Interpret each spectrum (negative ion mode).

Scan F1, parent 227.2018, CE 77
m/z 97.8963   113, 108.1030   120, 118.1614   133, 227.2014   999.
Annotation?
Ion formula C14H27O2-; adduct and structure open. It comes off at 244 s.

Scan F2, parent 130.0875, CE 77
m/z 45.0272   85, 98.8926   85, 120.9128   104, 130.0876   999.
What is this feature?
Ion formula C6H12NO2-; adduct and structure open. It comes off at 249 s.

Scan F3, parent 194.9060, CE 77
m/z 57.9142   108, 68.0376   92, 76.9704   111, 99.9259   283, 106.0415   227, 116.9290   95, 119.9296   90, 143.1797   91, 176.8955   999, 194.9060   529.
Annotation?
Reads as inorganic or metal-containing ion. Estimated probability 0.80. It comes off at 247 s.

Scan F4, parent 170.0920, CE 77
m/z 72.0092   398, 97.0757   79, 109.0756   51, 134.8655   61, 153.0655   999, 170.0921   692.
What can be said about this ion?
Losses from the precursor: NH3 to 153.0655. It comes off at 251 s.

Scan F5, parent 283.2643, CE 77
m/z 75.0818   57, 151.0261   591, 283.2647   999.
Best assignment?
Ion formula C18H35O2-; adduct and structure open. This scan alone may not settle the call. It comes off at 247 s.

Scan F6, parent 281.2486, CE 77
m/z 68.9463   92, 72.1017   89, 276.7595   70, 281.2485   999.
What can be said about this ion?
Ion formula C18H33O2-; adduct and structure open. It comes off at 250 s.

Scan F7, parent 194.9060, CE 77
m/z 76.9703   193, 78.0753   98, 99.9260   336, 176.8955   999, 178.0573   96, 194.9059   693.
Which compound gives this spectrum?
Reads as inorganic or metal-containing ion. Estimated probability 0.80. It comes off at 251 s.

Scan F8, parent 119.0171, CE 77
m/z 43.0477   68, 59.9674   143, 60.9753   125 <CHOS- (loss of C3H6O)>, 76.9702   714 <CHO2S- (loss of C3H6)>, 101.0063   84 <C4H5OS- (loss of H2O)>, 119.0172   999 <C4H7O2S- (precursor)>.
Best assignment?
Best ion formula, uncertain: C4H7O2S-. Estimated probability 0.51. It comes off at 245 s.

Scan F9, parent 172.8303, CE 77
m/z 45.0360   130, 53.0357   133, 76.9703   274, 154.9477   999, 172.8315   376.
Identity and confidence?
Reads as inorganic or metal-containing ion. This scan alone may not settle the call. Estimated probability 0.78. The spectrum may be mixed. It comes off at 246 s.

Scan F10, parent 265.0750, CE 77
m/z 59.0139   999 <C2H3O2->, 85.0297   64 <C4H5O2->, 96.9602   198 <HO4S->.
Identity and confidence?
Ion formula C10H17O6S-; adduct and structure open. This scan alone may not settle the call. Estimated probability 0.93. It comes off at 249 s.

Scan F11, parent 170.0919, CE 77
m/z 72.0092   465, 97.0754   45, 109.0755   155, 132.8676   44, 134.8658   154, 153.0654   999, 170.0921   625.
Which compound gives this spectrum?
Losses from the precursor: NH3 to 153.0654. It comes off at 247 s.

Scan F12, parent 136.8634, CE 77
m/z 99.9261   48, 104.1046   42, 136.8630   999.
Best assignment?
Reads as inorganic or metal-containing ion. This scan alone may not settle the call. Estimated probability 0.78. The spectrum may be mixed. It comes off at 248 s.

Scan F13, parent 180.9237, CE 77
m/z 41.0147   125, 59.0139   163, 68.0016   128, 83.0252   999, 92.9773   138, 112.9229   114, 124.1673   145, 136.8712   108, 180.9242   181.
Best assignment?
Unknown. It comes off at 250 s.

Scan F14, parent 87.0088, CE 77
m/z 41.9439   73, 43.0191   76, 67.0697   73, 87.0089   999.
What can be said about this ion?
Ion formula C3H3O3-; adduct and structure open. It comes off at 247 s.

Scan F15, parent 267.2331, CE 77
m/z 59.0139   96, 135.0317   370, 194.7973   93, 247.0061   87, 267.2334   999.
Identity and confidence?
Best ion formula, uncertain: C17H31O2-. This scan alone may not settle the call. It comes off at 248 s.

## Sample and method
Organism or sample type: Escherichia coli
MS platform: Thermo Orbitrap Exploris 240
Treatment: untreated growth control
Time: 2 h
Strain: clinical isolate
Material: bacterial cell pellet
Run details: sample source: E coli bacteria medium supernatant; timepoint: 2h
Data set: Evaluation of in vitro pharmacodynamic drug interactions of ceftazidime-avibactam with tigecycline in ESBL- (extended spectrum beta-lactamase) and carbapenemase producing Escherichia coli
